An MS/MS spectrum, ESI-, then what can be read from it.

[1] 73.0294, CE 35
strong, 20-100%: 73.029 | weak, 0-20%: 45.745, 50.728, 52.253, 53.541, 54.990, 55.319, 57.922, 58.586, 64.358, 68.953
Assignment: Tentative composition C3H5O2-. Observed at 826 s.

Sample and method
Sample origin: Homo sapiens
Instrument: Thermo Orbitrap Fusion Lumos Tribrid
Study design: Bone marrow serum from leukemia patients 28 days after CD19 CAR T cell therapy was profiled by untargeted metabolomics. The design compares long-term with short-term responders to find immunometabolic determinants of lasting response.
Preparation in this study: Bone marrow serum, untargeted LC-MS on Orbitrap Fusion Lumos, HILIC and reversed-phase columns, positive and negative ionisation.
Material: bone marrow serum
Treatment: CD19 CAR T cell therapy
Method: HILIC negative
Time: day 28 after CAR T infusion
Clinical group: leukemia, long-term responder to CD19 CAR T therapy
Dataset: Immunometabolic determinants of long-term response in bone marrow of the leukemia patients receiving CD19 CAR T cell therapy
